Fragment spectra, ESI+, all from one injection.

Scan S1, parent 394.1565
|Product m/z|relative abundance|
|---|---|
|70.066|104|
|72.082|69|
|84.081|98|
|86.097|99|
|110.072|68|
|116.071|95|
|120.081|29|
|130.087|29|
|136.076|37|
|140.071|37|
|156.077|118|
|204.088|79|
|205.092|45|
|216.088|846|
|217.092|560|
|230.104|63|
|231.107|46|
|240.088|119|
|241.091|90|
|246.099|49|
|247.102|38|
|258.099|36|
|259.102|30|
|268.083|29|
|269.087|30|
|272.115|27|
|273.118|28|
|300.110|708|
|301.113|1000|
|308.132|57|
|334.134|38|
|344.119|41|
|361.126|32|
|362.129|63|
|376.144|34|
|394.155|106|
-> Ion C16H21N6O6+, likely [M+H]+ of C16H20N6O6; structure open. The selected precursor is its M+1 isotope peak. Retention 9.3 min.

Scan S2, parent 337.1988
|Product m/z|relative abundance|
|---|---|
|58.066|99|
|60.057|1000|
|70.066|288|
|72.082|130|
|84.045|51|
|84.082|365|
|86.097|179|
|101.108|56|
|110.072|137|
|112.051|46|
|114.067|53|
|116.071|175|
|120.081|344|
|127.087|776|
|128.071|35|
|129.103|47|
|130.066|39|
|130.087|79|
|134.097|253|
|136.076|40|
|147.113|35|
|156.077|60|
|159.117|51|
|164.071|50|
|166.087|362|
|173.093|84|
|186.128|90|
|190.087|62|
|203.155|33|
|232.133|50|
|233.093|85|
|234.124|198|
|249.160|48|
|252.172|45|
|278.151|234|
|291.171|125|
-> Small ions: 173.093 C7H13N2O3+, 159.117 C12H15+, 156.077 C6H10N3O2+, 134.097 C9H12N+, 127.087 C6H11N2O+, 120.081 C8H10N+, 116.071 C5H10NO2+, 114.067 C4H8N3O+, 110.072 C5H8N3+, 101.108 C5H13N2+, 86.097 C5H12N+, 84.082 C5H10N+, 84.045 C4H6NO+, 72.082 C4H10N+, 70.066 C4H8N+, 58.066 C3H8N+. Formula candidates: C15H25N6O3+ (100% of fragment height). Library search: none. Retention 9.4 min.

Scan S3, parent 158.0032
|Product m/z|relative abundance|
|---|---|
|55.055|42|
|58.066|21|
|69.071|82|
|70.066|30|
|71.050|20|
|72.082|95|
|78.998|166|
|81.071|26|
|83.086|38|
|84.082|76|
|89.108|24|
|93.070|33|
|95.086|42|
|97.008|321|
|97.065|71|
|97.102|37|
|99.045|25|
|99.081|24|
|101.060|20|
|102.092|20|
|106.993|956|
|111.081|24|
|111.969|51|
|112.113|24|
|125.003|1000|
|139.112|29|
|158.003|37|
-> No confident formula. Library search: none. Retention 9.2 min.

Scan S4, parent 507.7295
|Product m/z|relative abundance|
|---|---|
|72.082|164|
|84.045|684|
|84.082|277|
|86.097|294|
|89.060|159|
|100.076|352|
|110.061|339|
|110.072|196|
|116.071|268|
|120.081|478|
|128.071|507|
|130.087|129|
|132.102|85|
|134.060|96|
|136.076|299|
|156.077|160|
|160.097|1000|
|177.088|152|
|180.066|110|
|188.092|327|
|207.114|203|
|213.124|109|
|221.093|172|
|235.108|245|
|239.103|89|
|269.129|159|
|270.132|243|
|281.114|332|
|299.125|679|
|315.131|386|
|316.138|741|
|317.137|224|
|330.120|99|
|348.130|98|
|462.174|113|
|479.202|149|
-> Small ions: 156.077 C6H10N3O2+, 132.102 C6H14NO2+, 130.087 C6H12NO2+, 128.071 C6H10NO2+, 120.081 C8H10N+, 116.071 C5H10NO2+, 110.072 C5H8N3+, 110.061 C6H8NO+, 100.076 C5H10NO+, 89.060 C4H9O2+, 86.097 C5H12N+, 84.082 C5H10N+, 84.045 C4H6NO+, 72.082 C4H10N+. No confident formula. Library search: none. Retention 9.5 min.

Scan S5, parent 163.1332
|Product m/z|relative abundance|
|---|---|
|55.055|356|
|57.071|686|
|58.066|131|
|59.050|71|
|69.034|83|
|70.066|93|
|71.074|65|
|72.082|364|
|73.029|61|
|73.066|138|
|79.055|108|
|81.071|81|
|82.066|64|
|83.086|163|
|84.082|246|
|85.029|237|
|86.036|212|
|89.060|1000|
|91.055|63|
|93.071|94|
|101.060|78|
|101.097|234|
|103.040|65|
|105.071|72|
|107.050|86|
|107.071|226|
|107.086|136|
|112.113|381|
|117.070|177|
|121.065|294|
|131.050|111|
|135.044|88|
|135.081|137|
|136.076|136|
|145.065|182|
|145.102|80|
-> Neutral losses: C4H8 to 107.071. Small ions: 112.113 C7H14N+, 107.071 C4H11O3+, 101.097 C6H13O+, 89.060 C4H9O2+, 84.082 C5H10N+, 73.066 C4H9O+, 59.050 C3H7O+, 57.071 C4H9+. No confident formula. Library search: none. Retention 9.4 min.

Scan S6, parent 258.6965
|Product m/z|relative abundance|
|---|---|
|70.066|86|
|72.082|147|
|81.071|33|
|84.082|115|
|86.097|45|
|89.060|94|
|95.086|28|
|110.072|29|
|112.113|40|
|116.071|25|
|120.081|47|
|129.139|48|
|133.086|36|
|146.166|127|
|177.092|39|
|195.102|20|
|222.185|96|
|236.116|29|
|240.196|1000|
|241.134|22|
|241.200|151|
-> No confident formula. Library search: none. Retention 9.5 min.

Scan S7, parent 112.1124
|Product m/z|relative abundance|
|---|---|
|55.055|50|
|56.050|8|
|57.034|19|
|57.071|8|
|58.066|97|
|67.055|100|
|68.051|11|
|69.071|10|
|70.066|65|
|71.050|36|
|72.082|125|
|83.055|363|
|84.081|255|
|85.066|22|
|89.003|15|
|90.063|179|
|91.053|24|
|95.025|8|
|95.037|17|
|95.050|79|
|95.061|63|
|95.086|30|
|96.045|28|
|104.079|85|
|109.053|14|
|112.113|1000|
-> Ion C7H14N+, likely [M+H]+ of C7H13N; structure open. Retention 9.3 min.

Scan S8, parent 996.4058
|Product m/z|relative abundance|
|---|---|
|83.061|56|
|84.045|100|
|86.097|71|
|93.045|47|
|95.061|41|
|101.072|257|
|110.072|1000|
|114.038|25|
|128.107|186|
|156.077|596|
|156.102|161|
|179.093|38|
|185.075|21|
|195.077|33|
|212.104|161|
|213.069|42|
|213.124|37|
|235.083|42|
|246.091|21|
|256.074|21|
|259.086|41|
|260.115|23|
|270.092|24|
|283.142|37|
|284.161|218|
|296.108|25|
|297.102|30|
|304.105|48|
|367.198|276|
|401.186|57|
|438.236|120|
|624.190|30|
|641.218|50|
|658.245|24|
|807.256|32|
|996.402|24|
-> Small ions: 156.077 C6H10N3O2+, 110.072 C5H8N3+, 101.072 C4H9N2O+, 86.097 C5H12N+, 84.045 C4H6NO+, 83.061 C4H7N2+. No confident formula. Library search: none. Retention 9.3 min.

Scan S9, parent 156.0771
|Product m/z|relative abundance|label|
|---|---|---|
|55.055|34||
|57.034|22||
|58.066|22||
|67.055|52|C5H7+ (CH3N3O2 lost)|
|68.050|23||
|69.071|91|C5H9+ (CHN3O2 lost)|
|71.050|25||
|72.082|66|C4H10N+ (C2N2O2 lost)|
|79.055|23||
|81.071|84||
|83.050|26||
|83.061|37||
|83.086|38||
|84.082|38||
|85.077|37||
|86.097|23||
|93.045|22||
|93.071|88||
|95.061|55|C5H7N2+ (CH3NO2 lost)|
|95.086|81||
|97.065|138||
|97.102|24||
|98.097|28||
|99.045|28||
|109.102|36||
|110.072|1000|C5H8N3+ histidine immonium|
|110.106|24||
|111.081|96||
|112.040|25||
|112.113|34||
|121.102|24||
|138.055|24||
|139.076|43||
|139.112|26||
|156.077|257|C6H10N3O2+ precursor|
-> [M+H]+ of C6H9N3O2, probably histidine, NC(Cc1c[nH]cn1)C(=O)O. Class: Carboxylic acids and derivatives. Retention 9.4 min.
Chance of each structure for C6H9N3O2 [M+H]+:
  histidine, NC(Cc1c[nH]cn1)C(=O)O 75%
  2-(2-amino-1H-imidazol-5-yl)propanoic acid, CC(C(=O)O)c1cnc(N)[nH]1 4%
  something else 21%

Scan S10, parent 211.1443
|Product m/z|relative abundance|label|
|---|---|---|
|60.045|30|C2H6NO+ (C9H13NO lost)|
|69.071|18|C5H9+ (C6H10N2O2 lost)|
|70.066|42|C4H8N+ (C7H11NO2 lost)|
|71.050|11|C4H7O+ (C7H12N2O lost)|
|72.082|37|C4H10N+ (C7H9NO2 lost)|
|84.081|117|C5H10N+ (C6H9NO2 lost)|
|86.097|26|C5H12N+ (C6H7NO2 lost)|
|91.055|14|C7H7+ (C4H12N2O2 lost)|
|93.071|12|C7H9+ (C4H10N2O2 lost)|
|95.050|14|C6H7O+ (C5H12N2O lost)|
|95.086|12|C7H11+ (C4H8N2O2 lost)|
|97.066|10|C6H9O+ (C5H10N2O lost)|
|97.077|67|C5H9N2+ (C6H10O2 lost)|
|105.034|130|C7H5O+ (C4H14N2O lost)|
|105.070|13|C8H9+ (C3H10N2O2 lost)|
|109.102|11|C8H13+ (C3H6N2O2 lost)|
|110.072|33||
|112.112|12|C7H14N+ (C4H5NO2 lost)|
|114.067|14||
|116.071|11|C5H10NO2+ (C6H9N lost)|
|120.081|27|C8H10N+ (C3H9NO2 lost)|
|129.103|42|C6H13N2O+ (C5H6O lost)|
|130.065|17|C9H8N+ (C2H11NO2 lost)|
|133.101|39|C10H13+ (CH6N2O2 lost)|
|147.117|16||
|151.112|13|C10H15O+ (CH4N2O lost)|
|156.077|11||
|156.116|18||
|165.092|10|C10H13O2+ (CH6N2 lost)|
|165.120|120||
|169.098|14|C8H13N2O2+ (C3H6 lost)|
|188.071|16||
|188.123|107||
|193.099|30||
|193.122|18||
|211.144|1000|C11H19N2O2+ precursor|
-> Ion formula probably C11H19N2O2+. May be an in-source fragment. Retention 9.3 min.

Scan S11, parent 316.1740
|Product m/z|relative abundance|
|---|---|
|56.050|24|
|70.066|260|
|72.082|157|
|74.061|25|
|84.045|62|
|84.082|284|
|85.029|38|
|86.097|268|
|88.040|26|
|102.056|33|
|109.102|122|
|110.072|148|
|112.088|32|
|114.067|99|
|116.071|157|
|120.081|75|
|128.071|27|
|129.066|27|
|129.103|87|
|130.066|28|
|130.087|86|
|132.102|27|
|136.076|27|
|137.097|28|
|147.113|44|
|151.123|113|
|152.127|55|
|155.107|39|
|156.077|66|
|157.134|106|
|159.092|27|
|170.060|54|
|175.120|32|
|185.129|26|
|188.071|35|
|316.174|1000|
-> Small ions: 159.092 C10H11N2+, 156.077 C6H10N3O2+, 151.123 C9H15N2+, 147.113 C6H15N2O2+, 137.097 C9H13O+, 132.102 C6H14NO2+, 130.087 C6H12NO2+, 130.066 C9H8N+, 129.103 C6H13N2O+, 129.066 C5H9N2O2+, 128.071 C6H10NO2+, 120.081 C8H10N+, 116.071 C5H10NO2+, 114.067 C4H8N3O+, 112.088 C5H10N3+, 110.072 C5H8N3+, 109.102 C8H13+, 102.056 C4H8NO2+, 88.040 C3H6NO2+, 86.097 C5H12N+, 85.029 C4H5O2+, 84.082 C5H10N+, 84.045 C4H6NO+, 74.061 C3H8NO+, 72.082 C4H10N+, 70.066 C4H8N+, 56.050 C3H6N+. Formula candidates: C19H26NOS+ (47% of fragment height). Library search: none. Retention 9.2 min.

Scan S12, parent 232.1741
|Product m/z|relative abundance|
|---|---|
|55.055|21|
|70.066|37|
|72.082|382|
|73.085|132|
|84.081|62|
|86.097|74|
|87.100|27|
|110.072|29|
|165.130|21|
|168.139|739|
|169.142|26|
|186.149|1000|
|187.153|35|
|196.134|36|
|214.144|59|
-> Ion C11H23N2O3+, likely [M+H]+ of C11H22N2O3; structure open. Class: Carboxylic acids and derivatives. The selected precursor is its M+1 isotope peak. Retention 9.2 min.

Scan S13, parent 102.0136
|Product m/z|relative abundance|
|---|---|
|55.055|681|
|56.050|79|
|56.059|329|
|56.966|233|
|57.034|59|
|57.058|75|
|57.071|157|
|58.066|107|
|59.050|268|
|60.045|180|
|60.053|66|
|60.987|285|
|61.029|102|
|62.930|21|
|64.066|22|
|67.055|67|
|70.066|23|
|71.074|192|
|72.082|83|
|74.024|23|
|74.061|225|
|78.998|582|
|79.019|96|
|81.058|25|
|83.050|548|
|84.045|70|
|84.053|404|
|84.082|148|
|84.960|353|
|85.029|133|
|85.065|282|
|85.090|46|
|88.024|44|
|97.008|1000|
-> Small ions: 57.034 C3H5O+. No confident formula. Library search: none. Retention 9.3 min.

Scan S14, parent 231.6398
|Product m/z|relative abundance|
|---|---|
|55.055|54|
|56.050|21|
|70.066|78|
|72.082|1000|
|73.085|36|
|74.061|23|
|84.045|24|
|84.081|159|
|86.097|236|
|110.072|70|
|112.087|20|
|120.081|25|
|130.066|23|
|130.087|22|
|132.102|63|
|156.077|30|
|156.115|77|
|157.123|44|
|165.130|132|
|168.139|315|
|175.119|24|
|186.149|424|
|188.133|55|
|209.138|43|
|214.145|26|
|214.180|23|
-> No confident formula. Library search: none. Retention 9.2 min.

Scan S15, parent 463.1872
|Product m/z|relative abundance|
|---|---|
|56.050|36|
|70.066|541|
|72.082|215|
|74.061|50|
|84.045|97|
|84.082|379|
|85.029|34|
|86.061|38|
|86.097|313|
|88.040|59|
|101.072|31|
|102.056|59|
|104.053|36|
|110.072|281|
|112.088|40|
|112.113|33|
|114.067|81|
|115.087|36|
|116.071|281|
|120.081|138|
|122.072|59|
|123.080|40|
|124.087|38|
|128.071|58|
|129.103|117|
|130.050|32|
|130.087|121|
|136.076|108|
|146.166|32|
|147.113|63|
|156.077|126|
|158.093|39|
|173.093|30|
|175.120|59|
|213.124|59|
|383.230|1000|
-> Small ions: 156.077 C6H10N3O2+, 147.113 C6H15N2O2+, 130.087 C6H12NO2+, 129.103 C6H13N2O+, 128.071 C6H10NO2+, 122.072 C6H8N3+, 120.081 C8H10N+, 116.071 C5H10NO2+, 114.067 C4H8N3O+, 110.072 C5H8N3+, 102.056 C4H8NO2+, 88.040 C3H6NO2+, 86.097 C5H12N+, 84.082 C5H10N+, 84.045 C4H6NO+, 72.082 C4H10N+, 70.066 C4H8N+. No confident formula. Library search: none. Retention 9.2 min.

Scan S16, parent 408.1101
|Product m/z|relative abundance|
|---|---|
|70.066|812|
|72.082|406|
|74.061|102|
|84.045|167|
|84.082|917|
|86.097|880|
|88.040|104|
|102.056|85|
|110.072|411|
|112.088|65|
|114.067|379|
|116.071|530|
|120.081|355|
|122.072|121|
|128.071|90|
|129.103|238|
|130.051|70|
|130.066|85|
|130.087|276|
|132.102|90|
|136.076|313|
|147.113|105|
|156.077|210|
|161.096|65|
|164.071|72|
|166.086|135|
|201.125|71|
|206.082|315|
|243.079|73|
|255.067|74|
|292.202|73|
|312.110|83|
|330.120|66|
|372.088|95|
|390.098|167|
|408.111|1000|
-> Small ions: 156.077 C6H10N3O2+, 147.113 C6H15N2O2+, 136.076 C8H10NO+, 130.087 C6H12NO2+, 130.066 C9H8N+, 130.051 C5H8NO3+, 129.103 C6H13N2O+, 128.071 C6H10NO2+, 122.072 C6H8N3+, 120.081 C8H10N+, 116.071 C5H10NO2+, 114.067 C4H8N3O+, 112.088 C5H10N3+, 110.072 C5H8N3+, 102.056 C4H8NO2+, 88.040 C3H6NO2+, 86.097 C5H12N+, 84.082 C5H10N+, 84.045 C4H6NO+, 74.061 C3H8NO+, 72.082 C4H10N+, 70.066 C4H8N+. Formula candidates: C23H14N5O3+ (93% of fragment height). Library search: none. Retention 9.5 min.

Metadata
Organism or sample type: Mus musculus
Instrument: Q-Exactive
Study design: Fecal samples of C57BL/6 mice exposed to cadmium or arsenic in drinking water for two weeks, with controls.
Material: feces
Medium: drinking water
Method: nanoLC Q-Exactive positive DDA
Strain: C57BL/6
Time: 2 weeks exposure
Project: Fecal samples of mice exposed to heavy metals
